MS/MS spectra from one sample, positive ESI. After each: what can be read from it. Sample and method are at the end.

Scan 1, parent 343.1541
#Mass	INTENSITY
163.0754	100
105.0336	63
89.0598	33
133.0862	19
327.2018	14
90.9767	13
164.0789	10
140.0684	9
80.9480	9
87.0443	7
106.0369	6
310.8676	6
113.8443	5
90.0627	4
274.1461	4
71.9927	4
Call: Tentatively Di(propylene glycol) dibenzoate, CC(COCC(C)OC(=O)c1ccccc1)OC(=O)c1ccccc1 (C20H22O5, [M+H]+). Likely class: Benzene and substituted derivatives. Confidence 0.57. RT = 397 s.
Peaks: 163.0754 = C10H11O2+ (C10H12O3 lost); 105.0336 = C7H5O+; 87.0443 = C4H7O2+
Possible structures for C20H22O5 [M+H]+ (probability): Di(propylene glycol) dibenzoate, CC(COCC(C)OC(=O)c1ccccc1)OC(=O)c1ccccc1: 57%; 2-(2-benzoyloxypropoxy)propyl benzoate, CC(COC(=O)c1ccccc1)OCC(C)OC(=O)c1ccccc1: 11%; 3-(3-benzoyloxypropoxy)propyl benzoate, O=C(OCCCOCCCOC(=O)c1ccccc1)c1ccccc1: 10%; 2-(1-benzoyloxypropan-2-yloxy)propyl benzoate, CC(COC(=O)c1ccccc1)OC(C)COC(=O)c1ccccc1: 9%; other: 13%

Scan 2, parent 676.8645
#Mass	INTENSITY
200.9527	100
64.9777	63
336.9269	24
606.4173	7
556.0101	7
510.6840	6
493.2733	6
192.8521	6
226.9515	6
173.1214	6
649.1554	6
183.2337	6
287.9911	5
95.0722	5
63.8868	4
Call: Likely inorganic or metal-containing ion. Confidence 0.80. RT = 398 s

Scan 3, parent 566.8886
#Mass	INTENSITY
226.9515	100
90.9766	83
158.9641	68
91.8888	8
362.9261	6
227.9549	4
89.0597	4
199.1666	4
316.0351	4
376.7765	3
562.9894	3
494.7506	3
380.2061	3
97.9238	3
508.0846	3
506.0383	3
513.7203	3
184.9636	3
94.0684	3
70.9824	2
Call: Likely inorganic or metal-containing ion. Confidence 0.80. RT = 400 s

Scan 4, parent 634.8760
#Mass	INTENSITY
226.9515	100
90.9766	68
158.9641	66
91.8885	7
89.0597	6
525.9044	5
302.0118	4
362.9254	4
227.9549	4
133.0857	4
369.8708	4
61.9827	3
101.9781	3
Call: Likely inorganic or metal-containing ion. Confidence 0.80. RT = 402 s

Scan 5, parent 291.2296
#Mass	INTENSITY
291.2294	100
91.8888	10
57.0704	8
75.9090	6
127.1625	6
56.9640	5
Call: Ion formula C17H32NaO2+; adduct and structure open. This ion alone may not settle the call. RT = 403 s

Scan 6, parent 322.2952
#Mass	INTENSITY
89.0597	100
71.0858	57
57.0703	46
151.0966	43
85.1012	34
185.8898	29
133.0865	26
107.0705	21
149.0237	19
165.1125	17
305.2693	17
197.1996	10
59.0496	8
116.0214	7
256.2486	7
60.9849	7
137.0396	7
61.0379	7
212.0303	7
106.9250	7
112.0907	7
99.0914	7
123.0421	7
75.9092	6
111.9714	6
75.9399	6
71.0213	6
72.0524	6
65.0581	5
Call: [M+NH4]+ of C17H36O4; a weak lead is 2-[2-(2-undecoxyethoxy)ethoxy]ethanol, CCCCCCCCCCCOCCOCCOCCO or something close to it. Likely class: Organooxygen compounds. Confidence 0.69. RT = 403 s.
Peaks: 305.2693 = C17H37O4+ (NH3 lost); 165.1125 = C7H17O4+ (C10H23N lost); 151.0966 = C6H15O4+ (C11H25N lost); 107.0705 = C4H11O3+; 85.1012 = C6H13+; 71.0858 = C5H11+; 59.0496 = C3H7O+; 57.0703 = C4H9+
Possible structures for C17H36O4 [M+NH4]+ (probability): 2-[2-(2-undecoxyethoxy)ethoxy]ethanol, CCCCCCCCCCCOCCOCCOCCO: 69%; other: 31%

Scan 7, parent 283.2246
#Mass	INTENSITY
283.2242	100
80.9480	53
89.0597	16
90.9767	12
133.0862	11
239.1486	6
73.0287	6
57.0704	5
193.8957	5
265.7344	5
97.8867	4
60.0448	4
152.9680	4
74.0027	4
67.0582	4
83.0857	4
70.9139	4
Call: Likely inorganic or metal-containing ion. This scan alone may not settle the call. Confidence 0.78. RT = 404 s

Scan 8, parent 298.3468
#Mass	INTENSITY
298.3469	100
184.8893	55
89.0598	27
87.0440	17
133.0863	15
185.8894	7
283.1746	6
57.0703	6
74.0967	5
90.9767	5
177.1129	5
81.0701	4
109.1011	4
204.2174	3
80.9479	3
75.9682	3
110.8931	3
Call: Tentative composition C20H44N+. The call may need more than this one scan. Some main peaks are unassigned, so the spectrum may be mixed. RT = 404 s

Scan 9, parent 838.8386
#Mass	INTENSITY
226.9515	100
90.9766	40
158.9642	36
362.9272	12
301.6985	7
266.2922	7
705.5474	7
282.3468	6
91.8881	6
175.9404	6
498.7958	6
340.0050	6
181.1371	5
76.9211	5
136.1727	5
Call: Probably not a sample metabolite as such: salt cluster ion, C12H12O24Na13+. This scan alone may not settle the call. Confidence 0.77. RT = 406 s

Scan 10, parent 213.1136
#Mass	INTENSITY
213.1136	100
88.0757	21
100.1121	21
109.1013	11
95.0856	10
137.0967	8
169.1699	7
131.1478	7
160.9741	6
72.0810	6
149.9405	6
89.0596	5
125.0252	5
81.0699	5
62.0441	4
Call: Tentative composition C12H13N4+. This ion alone may not settle the call. RT = 406 s

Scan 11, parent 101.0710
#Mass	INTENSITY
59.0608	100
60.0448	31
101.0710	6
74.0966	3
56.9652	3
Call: Tentative composition C4H9N2O+. Confidence 0.88. RT = 407 s.
Peaks: 101.0710 = precursor; 60.0448 = C2H6NO+ (C2H3N lost); 59.0608 = C2H7N2+ (C2H2O lost)

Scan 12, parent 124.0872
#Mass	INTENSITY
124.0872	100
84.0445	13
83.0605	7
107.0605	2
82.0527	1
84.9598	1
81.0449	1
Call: Ion formula C6H10N3+; adduct and structure open. RT = 408 s

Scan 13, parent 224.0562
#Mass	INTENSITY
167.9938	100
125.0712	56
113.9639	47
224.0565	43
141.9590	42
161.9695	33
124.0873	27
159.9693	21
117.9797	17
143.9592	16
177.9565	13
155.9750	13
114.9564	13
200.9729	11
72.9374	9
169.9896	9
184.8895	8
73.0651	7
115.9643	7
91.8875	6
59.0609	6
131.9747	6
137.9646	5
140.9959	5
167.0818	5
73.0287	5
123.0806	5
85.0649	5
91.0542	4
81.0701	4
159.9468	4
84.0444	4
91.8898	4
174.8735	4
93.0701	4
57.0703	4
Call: Probably not a sample metabolite as such: iron adduct ion, FeC4H16N4O3+. Confidence 0.91. RT = 409 s

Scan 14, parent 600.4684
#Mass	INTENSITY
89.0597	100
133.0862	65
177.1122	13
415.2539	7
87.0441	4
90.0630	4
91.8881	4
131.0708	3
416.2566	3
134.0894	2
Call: [M+NH4]+ of C30H62O10; probably Polidocanol, CCCCCCCCCCCCOCCOCCOCCOCCOCCOCCOCCOCCOCCO or a near isomer. Likely class: Organooxygen compounds. Confidence 0.85. RT = 410 s.
Peaks: 415.2539 = C18H39O10+ (C12H27N lost); 177.1122 = C8H17O4+; 133.0862 = C6H13O3+; 89.0597 = C4H9O2+; 87.0441 = C4H7O2+
Possible structures for C30H62O10 [M+NH4]+ (probability): Polidocanol, CCCCCCCCCCCCOCCOCCOCCOCCOCCOCCOCCOCCOCCO: 85%; other: 15%

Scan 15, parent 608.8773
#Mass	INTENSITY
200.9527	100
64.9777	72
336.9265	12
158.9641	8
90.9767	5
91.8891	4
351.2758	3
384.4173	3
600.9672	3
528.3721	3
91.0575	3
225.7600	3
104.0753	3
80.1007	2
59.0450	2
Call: Likely inorganic or metal-containing ion. Confidence 0.80. RT = 411 s

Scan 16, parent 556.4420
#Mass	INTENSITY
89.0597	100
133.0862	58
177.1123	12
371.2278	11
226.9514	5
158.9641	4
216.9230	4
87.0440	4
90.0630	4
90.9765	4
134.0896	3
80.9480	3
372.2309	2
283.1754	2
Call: [M+NH4]+ of C28H58O9; probably Octaethylene glycol monododecyl ether, CCCCCCCCCCCCOCCOCCOCCOCCOCCOCCOCCOCCO or a near isomer. Confidence 0.73. RT = 412 s.
Peaks: 371.2278 = C16H35O9+ (C12H27N lost); 177.1123 = C8H17O4+; 133.0862 = C6H13O3+; 89.0597 = C4H9O2+
Possible structures for C28H58O9 [M+NH4]+ (probability): Octaethylene glycol monododecyl ether, CCCCCCCCCCCCOCCOCCOCCOCCOCCOCCOCCOCCO: 73%; other: 27%

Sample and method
Acquired on: Q Exactive
Study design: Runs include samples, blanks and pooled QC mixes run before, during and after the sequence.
Study: Laboratory UC Berkeley Metabolomics
